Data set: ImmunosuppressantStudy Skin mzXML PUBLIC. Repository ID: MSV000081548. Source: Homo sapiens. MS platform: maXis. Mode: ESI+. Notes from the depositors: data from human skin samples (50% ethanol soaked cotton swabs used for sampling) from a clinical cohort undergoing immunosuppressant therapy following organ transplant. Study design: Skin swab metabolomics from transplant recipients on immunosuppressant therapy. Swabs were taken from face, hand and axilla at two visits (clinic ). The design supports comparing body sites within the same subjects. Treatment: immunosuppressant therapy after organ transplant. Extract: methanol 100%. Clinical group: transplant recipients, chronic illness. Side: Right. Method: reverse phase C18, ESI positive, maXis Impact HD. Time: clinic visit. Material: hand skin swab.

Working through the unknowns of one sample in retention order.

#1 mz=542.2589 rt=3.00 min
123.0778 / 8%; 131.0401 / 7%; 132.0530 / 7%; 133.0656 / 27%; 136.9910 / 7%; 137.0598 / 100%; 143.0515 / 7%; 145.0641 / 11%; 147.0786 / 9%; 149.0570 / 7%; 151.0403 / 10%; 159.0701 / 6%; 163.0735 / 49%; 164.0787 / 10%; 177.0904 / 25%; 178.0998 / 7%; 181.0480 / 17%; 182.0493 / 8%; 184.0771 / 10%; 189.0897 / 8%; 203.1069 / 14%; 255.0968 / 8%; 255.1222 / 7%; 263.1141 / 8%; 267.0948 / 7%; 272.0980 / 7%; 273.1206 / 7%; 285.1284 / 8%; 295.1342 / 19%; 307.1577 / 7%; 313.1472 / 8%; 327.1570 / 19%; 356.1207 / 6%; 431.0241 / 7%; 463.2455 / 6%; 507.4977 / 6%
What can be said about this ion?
Ion C26H40NO11+, likely [M+NH4]+ of C26H36O11; structure open. (p = 0.77).
Peaks: 356.1207: C12H22NO11+; 295.1342: C19H19O3+; 285.1284: C21H17O+; 272.0980: C8H18NO9+; 263.1141: C11H19O7+; 255.1222: C13H19O5+; 203.1069: C13H15O2+; 177.0904: C11H13O2+; 145.0641: C10H9O+; 137.0598: C8H9O2+; 133.0656: C9H9O+
Possible structures for C26H36O11 [M+NH4]+ (probability): Secoisolariciresinol monoglucoside, COc1cc(CC(CO)C(COC2OC(CO)C(O)C(O)C2O)Cc2ccc(O)c(OC)c2)ccc1O 0.22; COc1cc(CC(CO)C(CO)Cc2ccc(OC3OC(CO)C(O)C(O)C3O)c(OC)c2)ccc1O 0.05; COc1cc(CCC(OC2OC(CO)C(O)C(O)C2O)C(O)CCCc2ccc(O)c(O)c2)ccc1O 0.03; not listed 0.70

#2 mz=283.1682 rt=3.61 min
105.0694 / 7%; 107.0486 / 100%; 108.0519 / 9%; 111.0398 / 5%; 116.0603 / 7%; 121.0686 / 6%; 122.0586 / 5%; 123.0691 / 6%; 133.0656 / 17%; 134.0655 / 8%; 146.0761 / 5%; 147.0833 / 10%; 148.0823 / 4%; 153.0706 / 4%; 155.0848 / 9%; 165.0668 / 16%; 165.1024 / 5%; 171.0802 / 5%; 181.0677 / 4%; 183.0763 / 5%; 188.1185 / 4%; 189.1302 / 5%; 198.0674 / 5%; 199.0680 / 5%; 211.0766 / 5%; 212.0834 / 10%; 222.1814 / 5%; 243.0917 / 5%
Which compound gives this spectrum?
Best ion formula, uncertain: C19H23O2+. (p = 0.55).
Peaks: 211.0766: C14H11O2+; 171.0802: C12H11O+; 155.0848: C12H11+; 153.0706: C12H9+; 133.0656: C9H9O+; 107.0486: C7H7O+; 105.0694: C8H9+

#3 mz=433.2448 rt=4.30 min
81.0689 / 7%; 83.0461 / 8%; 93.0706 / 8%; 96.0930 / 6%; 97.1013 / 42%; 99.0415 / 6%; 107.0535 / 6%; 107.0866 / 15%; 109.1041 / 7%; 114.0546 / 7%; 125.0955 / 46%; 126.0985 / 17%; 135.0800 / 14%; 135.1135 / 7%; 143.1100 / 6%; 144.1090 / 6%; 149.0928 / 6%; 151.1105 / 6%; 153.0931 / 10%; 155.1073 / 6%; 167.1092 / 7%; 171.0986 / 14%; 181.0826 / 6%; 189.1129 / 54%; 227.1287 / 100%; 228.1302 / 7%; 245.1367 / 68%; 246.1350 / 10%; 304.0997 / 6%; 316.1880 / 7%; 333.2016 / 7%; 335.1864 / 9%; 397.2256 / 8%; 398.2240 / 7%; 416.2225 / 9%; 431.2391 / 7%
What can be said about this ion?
Probably not a sample metabolite as such: magnesium adduct ion, MgC18H39N3O5S+. (p = 0.54)

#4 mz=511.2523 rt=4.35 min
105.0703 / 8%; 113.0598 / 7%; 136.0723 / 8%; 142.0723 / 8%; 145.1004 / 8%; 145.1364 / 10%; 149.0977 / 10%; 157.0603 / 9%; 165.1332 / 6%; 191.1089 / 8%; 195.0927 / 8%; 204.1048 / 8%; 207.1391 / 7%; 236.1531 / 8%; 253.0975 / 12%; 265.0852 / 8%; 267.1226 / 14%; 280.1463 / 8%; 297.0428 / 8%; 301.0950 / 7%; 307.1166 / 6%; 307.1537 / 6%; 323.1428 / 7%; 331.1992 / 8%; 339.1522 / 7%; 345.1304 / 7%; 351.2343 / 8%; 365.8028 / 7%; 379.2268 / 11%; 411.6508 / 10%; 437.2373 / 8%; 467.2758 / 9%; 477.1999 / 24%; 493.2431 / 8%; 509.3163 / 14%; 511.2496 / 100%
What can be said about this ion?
Mass differences fit H2O to 493.2431. Low-mass fragments fit 157.0603 C6H9N2O3+, 145.1004 C11H13+, 105.0703 C8H9+.

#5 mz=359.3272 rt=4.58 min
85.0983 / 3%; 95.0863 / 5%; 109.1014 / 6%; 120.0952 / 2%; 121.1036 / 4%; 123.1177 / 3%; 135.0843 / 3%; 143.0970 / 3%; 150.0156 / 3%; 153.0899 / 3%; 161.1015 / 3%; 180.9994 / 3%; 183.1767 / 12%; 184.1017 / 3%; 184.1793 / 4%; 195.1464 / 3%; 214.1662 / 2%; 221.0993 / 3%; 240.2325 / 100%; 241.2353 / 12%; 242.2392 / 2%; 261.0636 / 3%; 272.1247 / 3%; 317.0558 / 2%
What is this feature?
Tentatively CCCCCCCCCCCC(=O)NCCC[N+](C)(C)CC(O)CO or a related isomer (C20H43N2O3, [M]+). A better scan would help confirm this. (p = 0.67).
Peaks: 240.2325: C15H30NO+; 109.1014: C8H13+; 95.0863: C7H11+
Possible structures for C20H43N2O3 [M]+ (probability): CCCCCCCCCCCC(=O)NCCC[N+](C)(C)CC(O)CO 0.67; not listed 0.33

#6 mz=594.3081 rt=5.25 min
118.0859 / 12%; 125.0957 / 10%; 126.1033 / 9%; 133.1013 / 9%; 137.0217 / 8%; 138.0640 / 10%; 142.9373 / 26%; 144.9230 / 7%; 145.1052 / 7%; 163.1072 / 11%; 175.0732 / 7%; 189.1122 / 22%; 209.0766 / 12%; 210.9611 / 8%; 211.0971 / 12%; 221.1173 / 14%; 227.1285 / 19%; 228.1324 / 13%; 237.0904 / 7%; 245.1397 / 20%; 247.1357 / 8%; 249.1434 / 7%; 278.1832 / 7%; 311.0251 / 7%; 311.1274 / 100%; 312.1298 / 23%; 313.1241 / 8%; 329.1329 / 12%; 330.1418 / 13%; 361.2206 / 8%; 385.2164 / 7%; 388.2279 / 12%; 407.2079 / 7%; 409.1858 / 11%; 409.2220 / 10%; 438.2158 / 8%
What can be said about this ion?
Low-mass fragments fit 163.1072 C6H15N2O3+, 133.1013 C10H13+, 118.0859 C5H12NO2+.

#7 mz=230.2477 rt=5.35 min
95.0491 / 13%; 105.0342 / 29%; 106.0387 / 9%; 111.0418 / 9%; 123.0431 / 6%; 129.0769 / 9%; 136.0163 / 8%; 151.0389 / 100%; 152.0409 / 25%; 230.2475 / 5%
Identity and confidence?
Best ion formula, uncertain: C14H32NO+. May be an in-source fragment. Much of the strong signal is not assigned to this ion.

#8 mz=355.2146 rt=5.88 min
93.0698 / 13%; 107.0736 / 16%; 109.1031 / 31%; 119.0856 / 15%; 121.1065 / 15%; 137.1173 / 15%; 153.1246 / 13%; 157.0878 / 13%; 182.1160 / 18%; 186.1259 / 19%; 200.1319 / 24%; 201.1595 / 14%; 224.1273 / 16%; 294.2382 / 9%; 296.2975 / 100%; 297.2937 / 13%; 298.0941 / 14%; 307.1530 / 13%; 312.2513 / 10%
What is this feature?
Low-mass fragments fit 119.0856 C9H11+, 93.0698 C7H9+.

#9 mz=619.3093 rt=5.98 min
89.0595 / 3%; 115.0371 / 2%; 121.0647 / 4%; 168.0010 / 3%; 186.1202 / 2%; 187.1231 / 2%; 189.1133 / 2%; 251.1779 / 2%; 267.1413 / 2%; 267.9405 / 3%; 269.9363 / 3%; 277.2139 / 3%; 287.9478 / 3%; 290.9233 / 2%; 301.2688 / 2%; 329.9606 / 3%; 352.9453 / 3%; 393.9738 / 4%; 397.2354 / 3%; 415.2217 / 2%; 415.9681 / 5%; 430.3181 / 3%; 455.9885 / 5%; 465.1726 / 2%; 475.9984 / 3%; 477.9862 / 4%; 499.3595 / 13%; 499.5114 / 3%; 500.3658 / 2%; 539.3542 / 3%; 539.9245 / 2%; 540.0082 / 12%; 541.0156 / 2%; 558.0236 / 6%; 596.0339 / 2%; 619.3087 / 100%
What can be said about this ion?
Mass differences fit SO3 to 539.3542. Low-mass fragments fit 89.0595 C4H9O2+. Often a marker: 89.0595 (polyethylene glycol unit); isomers are possible.

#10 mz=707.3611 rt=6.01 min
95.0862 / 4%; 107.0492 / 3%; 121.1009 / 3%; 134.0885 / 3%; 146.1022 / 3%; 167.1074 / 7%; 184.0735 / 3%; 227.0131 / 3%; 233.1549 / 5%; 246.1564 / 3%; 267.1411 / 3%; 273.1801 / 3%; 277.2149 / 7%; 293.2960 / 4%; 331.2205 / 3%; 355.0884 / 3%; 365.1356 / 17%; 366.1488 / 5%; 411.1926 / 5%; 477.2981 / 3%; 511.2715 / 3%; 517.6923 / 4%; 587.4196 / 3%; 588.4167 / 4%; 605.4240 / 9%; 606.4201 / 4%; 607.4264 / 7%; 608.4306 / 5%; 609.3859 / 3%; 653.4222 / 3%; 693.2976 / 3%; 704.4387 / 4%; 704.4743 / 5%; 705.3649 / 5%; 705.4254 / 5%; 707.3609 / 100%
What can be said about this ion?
Mass differences fit H3PO4 to 609.3859. Low-mass fragments fit 121.1009 C9H13+, 95.0862 C7H11+.

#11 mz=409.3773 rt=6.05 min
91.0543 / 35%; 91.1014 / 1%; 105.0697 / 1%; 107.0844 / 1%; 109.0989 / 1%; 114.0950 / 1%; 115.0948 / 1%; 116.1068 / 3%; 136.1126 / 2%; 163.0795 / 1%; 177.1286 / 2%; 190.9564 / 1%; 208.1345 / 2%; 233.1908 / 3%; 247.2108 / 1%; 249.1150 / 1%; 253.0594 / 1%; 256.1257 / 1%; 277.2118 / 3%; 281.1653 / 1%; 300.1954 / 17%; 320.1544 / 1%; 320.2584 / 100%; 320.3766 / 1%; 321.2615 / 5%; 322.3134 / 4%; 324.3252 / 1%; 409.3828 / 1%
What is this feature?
Best ion formula, uncertain: C25H49N2O2+. A better scan would help confirm this. Much of the strong signal is not assigned to this ion.

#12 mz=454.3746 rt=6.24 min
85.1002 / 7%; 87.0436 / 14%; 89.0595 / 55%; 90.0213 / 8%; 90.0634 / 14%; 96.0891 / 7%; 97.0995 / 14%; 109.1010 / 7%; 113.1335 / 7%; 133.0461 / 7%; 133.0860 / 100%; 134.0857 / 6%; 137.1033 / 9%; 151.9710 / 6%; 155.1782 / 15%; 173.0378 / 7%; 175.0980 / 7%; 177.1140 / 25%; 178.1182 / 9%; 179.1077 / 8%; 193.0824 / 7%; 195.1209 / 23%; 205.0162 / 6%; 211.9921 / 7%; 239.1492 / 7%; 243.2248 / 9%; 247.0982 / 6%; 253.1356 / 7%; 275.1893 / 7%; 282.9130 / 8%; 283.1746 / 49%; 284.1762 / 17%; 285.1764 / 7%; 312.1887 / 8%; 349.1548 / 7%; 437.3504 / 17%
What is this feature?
Composition C23H52NO7+; not identified further. Likely class: Organooxygen compounds. A better scan would help confirm this. (p = 0.92).
Peaks: 283.1746: C12H27O7+; 239.1492: C10H23O6+; 179.1077: C11H15O2+; 177.1140: C11H15NO+•; 133.0860: C6H13O3+; 113.1335: C8H17+; 109.1010: C8H13+; 89.0595: C4H9O2+; 87.0436: C4H7O2+; 85.1002: C6H13+

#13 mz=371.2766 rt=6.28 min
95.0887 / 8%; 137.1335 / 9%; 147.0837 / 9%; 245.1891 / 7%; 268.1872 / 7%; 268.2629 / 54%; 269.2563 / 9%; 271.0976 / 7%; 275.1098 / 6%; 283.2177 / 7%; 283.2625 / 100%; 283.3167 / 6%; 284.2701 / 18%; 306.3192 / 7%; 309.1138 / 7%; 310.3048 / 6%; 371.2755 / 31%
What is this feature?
Low-mass fragments fit 137.1335 C10H17+.

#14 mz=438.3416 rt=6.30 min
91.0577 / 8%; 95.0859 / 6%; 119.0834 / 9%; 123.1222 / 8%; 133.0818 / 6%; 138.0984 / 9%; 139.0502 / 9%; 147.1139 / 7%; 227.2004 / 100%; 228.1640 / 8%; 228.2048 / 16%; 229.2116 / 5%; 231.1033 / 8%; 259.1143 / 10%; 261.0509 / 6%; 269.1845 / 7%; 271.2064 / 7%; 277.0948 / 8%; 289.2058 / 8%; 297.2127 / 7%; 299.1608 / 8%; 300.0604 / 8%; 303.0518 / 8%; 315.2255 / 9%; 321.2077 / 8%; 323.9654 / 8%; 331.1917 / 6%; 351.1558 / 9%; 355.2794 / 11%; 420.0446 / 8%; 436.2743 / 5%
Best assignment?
Low-mass fragments fit 139.0502 C6H7N2O2+, 95.0859 C7H11+.

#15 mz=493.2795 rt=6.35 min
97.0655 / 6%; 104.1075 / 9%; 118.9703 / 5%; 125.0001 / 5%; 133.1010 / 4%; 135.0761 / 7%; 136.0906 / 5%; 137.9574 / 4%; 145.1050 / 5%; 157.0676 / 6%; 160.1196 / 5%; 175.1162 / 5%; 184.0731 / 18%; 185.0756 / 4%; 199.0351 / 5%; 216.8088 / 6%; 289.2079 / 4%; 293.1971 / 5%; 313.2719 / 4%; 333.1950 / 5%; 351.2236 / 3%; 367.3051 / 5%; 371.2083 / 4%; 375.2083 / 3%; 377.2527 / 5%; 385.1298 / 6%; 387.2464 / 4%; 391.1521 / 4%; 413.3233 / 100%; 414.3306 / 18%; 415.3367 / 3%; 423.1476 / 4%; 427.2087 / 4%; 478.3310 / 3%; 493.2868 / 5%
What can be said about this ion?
Ion C22H46NaO8S+, likely [M+Na]+ of C22H46O8S; structure open. A better scan would help confirm this. (p = 0.73).
Peaks: 413.3233: C22H46NaO5+; 377.2527: C19H37O7+; 371.2083: C16H35O7S+; 293.1971: C14H29O6+; 184.0731: C9H12O4+•; 175.1162: C9H19OS+; 157.0676: C8H13OS+; 145.1050: C8H17S+; 133.1010: C10H13+; 97.0655: C6H9O+
Possible structures for C22H46O8S [M+Na]+ (probability): CCCCCCCCCCCCCCOCCOCCOCCOCCOS(=O)(=O)O 0.36; not listed 0.64

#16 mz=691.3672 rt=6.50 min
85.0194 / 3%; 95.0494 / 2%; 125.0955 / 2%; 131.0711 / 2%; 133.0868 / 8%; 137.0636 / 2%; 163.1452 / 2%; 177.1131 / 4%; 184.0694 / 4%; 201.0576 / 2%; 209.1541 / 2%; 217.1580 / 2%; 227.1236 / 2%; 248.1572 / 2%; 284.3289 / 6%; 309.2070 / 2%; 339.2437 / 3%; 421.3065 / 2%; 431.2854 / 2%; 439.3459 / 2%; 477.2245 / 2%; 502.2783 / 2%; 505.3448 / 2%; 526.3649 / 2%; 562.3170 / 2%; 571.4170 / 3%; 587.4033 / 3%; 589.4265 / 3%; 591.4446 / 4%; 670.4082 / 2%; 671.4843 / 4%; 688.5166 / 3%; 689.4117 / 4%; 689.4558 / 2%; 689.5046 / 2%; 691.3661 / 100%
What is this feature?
Low-mass fragments fit 133.0868 C6H13O3+, 131.0711 C6H11O3+. Often a marker: 133.0868 (polyethylene glycol unit); isomers are possible.
